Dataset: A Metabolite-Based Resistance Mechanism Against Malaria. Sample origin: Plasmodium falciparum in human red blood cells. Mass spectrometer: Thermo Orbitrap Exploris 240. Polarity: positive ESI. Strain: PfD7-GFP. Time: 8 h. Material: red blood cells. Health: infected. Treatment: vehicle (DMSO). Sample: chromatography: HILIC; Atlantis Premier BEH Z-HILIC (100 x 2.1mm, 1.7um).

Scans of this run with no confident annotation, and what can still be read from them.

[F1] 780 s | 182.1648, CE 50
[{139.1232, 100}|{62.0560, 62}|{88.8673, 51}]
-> Tentative composition C10H20N3+.

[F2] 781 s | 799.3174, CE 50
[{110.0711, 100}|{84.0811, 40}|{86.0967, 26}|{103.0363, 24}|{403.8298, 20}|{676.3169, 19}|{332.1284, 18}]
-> Fragments with one fitting formula: 110.0711 C5H8N3+, 86.0967 C5H12N+, 84.0811 C5H10N+. Often a marker: 110.0711 (histidine immonium), 86.0967 (leucine or isoleucine immonium), 84.0811 (lysine or pipecolate immonium); isomers are possible. The spectrum may be mixed.

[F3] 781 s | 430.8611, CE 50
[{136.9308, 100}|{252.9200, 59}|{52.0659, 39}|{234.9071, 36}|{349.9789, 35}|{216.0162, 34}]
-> Reads as inorganic or metal-containing ion. Estimated probability 0.80.

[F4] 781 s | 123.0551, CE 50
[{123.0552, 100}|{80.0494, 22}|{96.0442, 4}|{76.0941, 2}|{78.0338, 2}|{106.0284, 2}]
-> [M+H]+ of C6H6N2O, probably Nicotinamide, NC(=O)c1cccnc1. Likely class: Pyridines and derivatives. Estimated probability 0.71.
Peak formulas, by exact mass: 78.0338 = C5H4N+ loss of CH3NO; 80.0494 = C5H6N+ loss of HNCO; 96.0442 = C5H6NO+ loss of HCN; 106.0284 = C6H4NO+ loss of NH3; 123.0552 = C6H7N2O+ precursor
Chance of each structure for C6H6N2O [M+H]+: 0.71 Nicotinamide, NC(=O)c1cccnc1; 0.29 none of these

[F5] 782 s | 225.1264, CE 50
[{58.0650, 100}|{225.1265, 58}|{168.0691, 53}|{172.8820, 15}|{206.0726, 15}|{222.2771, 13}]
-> Tentative composition C8H21N2O3S+. Estimated probability 0.66.
Peak formulas, by exact mass: 58.0650 = C3H8N+; 168.0691 = C5H14NO3S+ loss of C3H7N; 225.1265 = C8H21N2O3S+ precursor

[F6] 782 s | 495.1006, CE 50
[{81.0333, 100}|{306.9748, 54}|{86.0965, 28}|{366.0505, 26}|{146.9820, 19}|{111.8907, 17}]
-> Likely formula C14H26N4O10P2 ([M+Na]+, ion C14H26N4NaO10P2+). Likely class: Organooxygen compounds. This ion alone may not settle the call. Estimated probability 0.73.
Peak formulas, by exact mass: 81.0333 = C5H5O+; 86.0965 = C5H12N+; 306.9748 = C7H10NaO8P2+; 366.0505 = C12H18NO8P2+

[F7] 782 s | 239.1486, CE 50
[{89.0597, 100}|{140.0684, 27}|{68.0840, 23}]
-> [M+H]+ of C10H22O6; best candidate, uncertain: pentaethylene glycol, OCCOCCOCCOCCOCCO. Estimated probability 0.52.
Peak formulas, by exact mass: 89.0597 = C4H9O2+
Chance of each structure for C10H22O6 [M+H]+: 0.52 pentaethylene glycol, OCCOCCOCCOCCOCCO; 0.48 none of these

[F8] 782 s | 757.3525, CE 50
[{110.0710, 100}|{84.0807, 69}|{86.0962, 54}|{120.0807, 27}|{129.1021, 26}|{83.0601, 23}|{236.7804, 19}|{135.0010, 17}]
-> Fragments with one fitting formula: 129.1021 C6H13N2O+, 120.0807 C8H10N+, 110.0710 C5H8N3+, 86.0962 C5H12N+, 84.0807 C5H10N+, 83.0601 C4H7N2+. Often a marker: 120.0807 (phenylalanine immonium), 110.0710 (histidine immonium), 86.0962 (leucine or isoleucine immonium); isomers are possible. The spectrum may be mixed.

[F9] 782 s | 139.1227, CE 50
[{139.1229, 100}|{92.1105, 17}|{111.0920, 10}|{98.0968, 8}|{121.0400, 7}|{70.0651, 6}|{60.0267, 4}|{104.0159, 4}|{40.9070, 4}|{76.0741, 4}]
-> Ion formula C8H15N2+; adduct and structure open.

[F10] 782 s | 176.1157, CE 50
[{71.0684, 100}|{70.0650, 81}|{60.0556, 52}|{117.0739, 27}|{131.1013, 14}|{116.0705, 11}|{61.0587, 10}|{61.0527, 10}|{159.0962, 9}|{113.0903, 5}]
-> Fragments with one fitting formula: 116.0705 C5H10NO2+, 70.0650 C4H8N+. Often a marker: 70.0650 (proline immonium); isomers are possible. The spectrum may be mixed.

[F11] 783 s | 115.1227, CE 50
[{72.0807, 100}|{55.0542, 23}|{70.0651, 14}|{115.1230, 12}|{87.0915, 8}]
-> Likely formula C6H14N2 ([M+H]+, ion C6H15N2+). Estimated probability 0.74.
Peak formulas, by exact mass: 55.0542 = C4H7+ loss of C2H8N2; 70.0651 = C4H8N+ loss of C2H7N; 72.0807 = C4H10N+ loss of C2H5N; 87.0915 = C4H11N2+ loss of C2H4; 115.1230 = C6H15N2+ precursor
Chance of each structure for C6H14N2 [M+H]+: 0.05 2,4,5-trimethylimidazolidine, CC1NC(C)C(C)N1; 0.04 2-methyl-1,3-diazepane, CC1NCCCCN1; 0.04 N'-ethenylbutane-1,4-diamine, C=CNCCCCN; 0.03 2-(aziridin-1-yl)-2-methylpropan-1-amine, CC(C)(CN)N1CC1; 0.84 none of these

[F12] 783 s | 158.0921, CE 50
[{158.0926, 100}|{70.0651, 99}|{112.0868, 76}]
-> Likely formula C6H11N3O2 ([M+H]+, ion C6H12N3O2+). Likely class: Carboxylic acids and derivatives. Estimated probability 0.86.
Peak formulas, by exact mass: 70.0651 = C4H8N+ loss of C2H4N2O2; 112.0868 = C5H10N3+ loss of CH2O2; 158.0926 = C6H12N3O2+ precursor

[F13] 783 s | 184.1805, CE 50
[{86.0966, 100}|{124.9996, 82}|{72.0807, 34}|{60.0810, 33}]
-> Tentative composition C10H22N3+. Estimated probability 0.84. The spectrum may be mixed.
Peak formulas, by exact mass: 60.0810 = C3H10N+; 72.0807 = C4H10N+; 86.0966 = C5H12N+ loss of C5H10N2

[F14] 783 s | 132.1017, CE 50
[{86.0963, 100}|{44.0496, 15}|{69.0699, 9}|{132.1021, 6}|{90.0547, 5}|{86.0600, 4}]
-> Likely Leucine, CC(C)CC(N)C(=O)O or a close isomer (C6H13NO2, [M+H]+). Likely class: Carboxylic acids and derivatives. Estimated probability 0.82.
Peak formulas, by exact mass: 44.0496 = C2H6N+ loss of C4H8O2; 69.0699 = C5H9+ loss of CH5NO2; 86.0600 = C4H8NO+ loss of C2H6O; 86.0963 = C5H12N+ loss of CH2O2; 90.0547 = C3H8NO2+ loss of C3H6; 132.1021 = C6H14NO2+ precursor
Chance of each structure for C6H13NO2 [M+H]+: 0.82 Leucine, CC(C)CC(N)C(=O)O; 0.18 none of these

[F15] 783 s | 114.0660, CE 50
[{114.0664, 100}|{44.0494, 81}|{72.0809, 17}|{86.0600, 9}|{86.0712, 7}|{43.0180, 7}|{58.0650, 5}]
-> [M+H]+ of C4H7N3O, probably Creatinine, CN1CC(=O)NC1=N. Likely class: Carboxylic acids and derivatives. Estimated probability 0.87.
Peak formulas, by exact mass: 43.0180 = C2H3O+ loss of C2H5N3; 44.0494 = C2H6N+ loss of C2H2N2O; 58.0650 = C3H8N+ loss of CN2O; 86.0712 = C3H8N3+ loss of CO; 114.0664 = C4H8N3O+ precursor
Chance of each structure for C4H7N3O [M+H]+: 0.87 Creatinine, CN1CC(=O)NC1=N; 0.13 none of these
